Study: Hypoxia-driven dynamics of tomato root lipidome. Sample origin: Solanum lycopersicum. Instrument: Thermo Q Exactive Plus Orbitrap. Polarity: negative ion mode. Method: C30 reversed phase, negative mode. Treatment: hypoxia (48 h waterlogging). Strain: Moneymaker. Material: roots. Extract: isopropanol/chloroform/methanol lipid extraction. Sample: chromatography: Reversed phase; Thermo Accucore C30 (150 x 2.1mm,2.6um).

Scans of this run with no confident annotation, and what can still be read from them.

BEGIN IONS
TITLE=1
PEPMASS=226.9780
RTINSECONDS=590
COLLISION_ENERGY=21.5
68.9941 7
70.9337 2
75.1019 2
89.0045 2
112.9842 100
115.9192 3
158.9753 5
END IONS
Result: Likely inorganic or metal-containing ion. This scan alone may not settle the call. Estimated probability 0.78.

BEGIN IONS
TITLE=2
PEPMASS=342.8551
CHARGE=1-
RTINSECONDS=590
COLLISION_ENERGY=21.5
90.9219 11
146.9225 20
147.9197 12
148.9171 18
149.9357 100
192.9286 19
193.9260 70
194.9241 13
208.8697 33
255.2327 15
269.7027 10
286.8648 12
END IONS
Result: Likely inorganic or metal-containing ion. Estimated probability 0.80.

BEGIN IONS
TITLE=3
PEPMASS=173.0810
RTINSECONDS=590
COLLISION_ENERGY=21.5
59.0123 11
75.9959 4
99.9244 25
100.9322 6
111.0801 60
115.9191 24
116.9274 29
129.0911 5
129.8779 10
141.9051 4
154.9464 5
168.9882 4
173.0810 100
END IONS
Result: Likely inorganic or metal-containing ion. This scan alone may not settle the call. Estimated probability 0.78.

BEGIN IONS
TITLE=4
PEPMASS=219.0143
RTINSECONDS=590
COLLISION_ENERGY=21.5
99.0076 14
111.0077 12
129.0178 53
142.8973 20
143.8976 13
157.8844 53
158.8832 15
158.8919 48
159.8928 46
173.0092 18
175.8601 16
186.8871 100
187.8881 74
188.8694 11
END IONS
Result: Likely inorganic or metal-containing ion. Estimated probability 0.80.

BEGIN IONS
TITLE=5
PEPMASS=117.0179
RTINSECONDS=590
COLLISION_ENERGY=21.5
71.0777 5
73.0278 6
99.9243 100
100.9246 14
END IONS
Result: Likely inorganic or metal-containing ion. This scan alone may not settle the call. Estimated probability 0.78. The spectrum may be mixed.

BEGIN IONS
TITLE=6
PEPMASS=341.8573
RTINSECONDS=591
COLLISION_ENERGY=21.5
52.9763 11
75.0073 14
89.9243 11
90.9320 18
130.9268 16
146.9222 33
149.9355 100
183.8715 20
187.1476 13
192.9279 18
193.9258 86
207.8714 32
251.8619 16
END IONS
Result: Likely inorganic or metal-containing ion. Estimated probability 0.80.

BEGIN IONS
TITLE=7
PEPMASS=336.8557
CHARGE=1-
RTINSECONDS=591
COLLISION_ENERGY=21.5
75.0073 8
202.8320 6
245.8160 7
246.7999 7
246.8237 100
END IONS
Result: Likely inorganic or metal-containing ion. This scan alone may not settle the call. Estimated probability 0.78.

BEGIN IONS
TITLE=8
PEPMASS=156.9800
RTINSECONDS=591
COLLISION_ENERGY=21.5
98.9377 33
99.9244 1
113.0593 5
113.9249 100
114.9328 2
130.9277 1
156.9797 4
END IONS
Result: Likely inorganic or metal-containing ion. Estimated probability 0.80.

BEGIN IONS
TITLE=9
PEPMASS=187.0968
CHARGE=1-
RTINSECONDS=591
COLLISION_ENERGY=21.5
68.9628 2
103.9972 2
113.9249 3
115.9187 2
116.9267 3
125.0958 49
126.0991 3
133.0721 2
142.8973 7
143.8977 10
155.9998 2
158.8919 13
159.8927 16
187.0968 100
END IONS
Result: Likely inorganic or metal-containing ion. This scan alone may not settle the call. Estimated probability 0.78.

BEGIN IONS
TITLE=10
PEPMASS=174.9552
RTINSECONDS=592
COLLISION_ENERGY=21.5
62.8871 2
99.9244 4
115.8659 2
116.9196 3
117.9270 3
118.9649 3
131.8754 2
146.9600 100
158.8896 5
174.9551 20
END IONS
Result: Likely inorganic or metal-containing ion. Estimated probability 0.80.

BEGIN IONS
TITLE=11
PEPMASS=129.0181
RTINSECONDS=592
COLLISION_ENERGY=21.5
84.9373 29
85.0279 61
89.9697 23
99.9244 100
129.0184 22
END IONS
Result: Likely inorganic or metal-containing ion. Estimated probability 0.65. The spectrum may be mixed.

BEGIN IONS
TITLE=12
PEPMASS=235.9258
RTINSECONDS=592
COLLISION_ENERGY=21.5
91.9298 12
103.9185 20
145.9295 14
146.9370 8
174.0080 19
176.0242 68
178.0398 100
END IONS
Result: Likely inorganic or metal-containing ion. This scan alone may not settle the call. Estimated probability 0.78.

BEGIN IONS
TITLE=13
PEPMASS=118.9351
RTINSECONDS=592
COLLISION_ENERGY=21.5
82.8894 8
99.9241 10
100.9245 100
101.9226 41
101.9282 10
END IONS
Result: Likely inorganic or metal-containing ion. Estimated probability 0.80. The spectrum may be mixed.

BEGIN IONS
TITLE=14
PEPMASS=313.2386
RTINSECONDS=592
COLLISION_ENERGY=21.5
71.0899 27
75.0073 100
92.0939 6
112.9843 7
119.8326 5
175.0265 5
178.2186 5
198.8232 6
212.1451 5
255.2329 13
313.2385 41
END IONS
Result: C18H33O4-; most likely C18H34O4 as [M-H]-. No structure assigned.

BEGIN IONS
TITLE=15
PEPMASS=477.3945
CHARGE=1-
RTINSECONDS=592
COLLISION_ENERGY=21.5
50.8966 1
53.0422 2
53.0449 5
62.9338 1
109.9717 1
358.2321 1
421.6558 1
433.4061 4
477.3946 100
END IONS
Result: Ion formula C30H53O4-; adduct and structure open.

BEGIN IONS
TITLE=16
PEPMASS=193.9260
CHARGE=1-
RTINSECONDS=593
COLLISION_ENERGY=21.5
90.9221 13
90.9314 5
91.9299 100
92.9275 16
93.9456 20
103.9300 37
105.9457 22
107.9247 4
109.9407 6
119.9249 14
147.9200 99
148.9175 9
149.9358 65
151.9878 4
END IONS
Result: Likely inorganic or metal-containing ion. Estimated probability 0.80.

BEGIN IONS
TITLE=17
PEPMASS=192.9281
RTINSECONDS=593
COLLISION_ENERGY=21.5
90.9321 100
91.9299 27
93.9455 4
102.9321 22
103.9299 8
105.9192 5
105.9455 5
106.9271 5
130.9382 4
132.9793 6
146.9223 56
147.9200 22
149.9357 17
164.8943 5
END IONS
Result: Likely inorganic or metal-containing ion. Estimated probability 0.80.

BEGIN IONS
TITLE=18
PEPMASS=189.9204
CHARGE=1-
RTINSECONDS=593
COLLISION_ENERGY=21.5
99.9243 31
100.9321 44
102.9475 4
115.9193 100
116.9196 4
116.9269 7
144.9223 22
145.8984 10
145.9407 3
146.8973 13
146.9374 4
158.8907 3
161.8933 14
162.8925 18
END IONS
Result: Likely inorganic or metal-containing ion. Estimated probability 0.80.

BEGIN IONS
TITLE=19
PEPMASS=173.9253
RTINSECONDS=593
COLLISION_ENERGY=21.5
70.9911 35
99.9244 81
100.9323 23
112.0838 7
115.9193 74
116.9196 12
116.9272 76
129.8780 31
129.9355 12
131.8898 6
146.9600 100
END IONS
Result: Likely inorganic or metal-containing ion. Estimated probability 0.80.

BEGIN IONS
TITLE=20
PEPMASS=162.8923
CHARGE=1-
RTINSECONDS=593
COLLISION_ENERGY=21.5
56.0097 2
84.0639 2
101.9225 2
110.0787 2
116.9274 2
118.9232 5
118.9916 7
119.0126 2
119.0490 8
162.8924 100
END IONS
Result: Likely inorganic or metal-containing ion. This scan alone may not settle the call. Estimated probability 0.78.

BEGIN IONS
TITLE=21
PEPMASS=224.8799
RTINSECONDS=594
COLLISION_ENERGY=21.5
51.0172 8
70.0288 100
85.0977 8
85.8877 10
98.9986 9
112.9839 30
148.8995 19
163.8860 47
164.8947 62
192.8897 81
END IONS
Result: Likely inorganic or metal-containing ion. Estimated probability 0.80.

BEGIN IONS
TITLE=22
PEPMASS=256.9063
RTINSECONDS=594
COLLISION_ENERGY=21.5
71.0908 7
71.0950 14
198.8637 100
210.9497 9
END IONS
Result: Likely inorganic or metal-containing ion. Estimated probability 0.80.

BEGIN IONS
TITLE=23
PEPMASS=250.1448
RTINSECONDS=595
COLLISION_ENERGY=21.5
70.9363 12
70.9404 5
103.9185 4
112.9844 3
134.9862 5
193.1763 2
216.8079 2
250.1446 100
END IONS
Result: Likely inorganic or metal-containing ion. Estimated probability 0.80.

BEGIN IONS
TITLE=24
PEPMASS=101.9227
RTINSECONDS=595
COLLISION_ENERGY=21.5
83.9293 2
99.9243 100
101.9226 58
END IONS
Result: Likely inorganic or metal-containing ion. This scan alone may not settle the call. Estimated probability 0.78. The spectrum may be mixed.

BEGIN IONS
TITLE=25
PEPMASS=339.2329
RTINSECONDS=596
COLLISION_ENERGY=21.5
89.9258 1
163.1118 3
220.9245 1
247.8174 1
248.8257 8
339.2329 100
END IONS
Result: Ion formula C23H31O2-; adduct and structure open.

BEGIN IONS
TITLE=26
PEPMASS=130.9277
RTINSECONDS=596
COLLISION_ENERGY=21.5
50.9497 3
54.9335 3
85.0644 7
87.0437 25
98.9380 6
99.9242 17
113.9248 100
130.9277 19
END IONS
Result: Likely inorganic or metal-containing ion. Estimated probability 0.80.

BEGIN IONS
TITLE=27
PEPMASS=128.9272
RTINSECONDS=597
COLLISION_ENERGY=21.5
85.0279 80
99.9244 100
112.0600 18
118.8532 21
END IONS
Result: Likely inorganic or metal-containing ion. This scan alone may not settle the call. Estimated probability 0.78. The spectrum may be mixed.

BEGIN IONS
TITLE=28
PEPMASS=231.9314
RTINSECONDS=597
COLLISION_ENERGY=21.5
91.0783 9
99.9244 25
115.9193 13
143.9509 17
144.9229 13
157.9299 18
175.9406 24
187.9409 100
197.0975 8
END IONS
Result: Likely inorganic or metal-containing ion. Estimated probability 0.80.

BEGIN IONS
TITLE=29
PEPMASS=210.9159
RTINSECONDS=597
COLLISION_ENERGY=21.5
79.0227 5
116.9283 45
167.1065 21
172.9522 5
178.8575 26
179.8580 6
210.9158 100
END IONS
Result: Likely inorganic or metal-containing ion. Estimated probability 0.80.
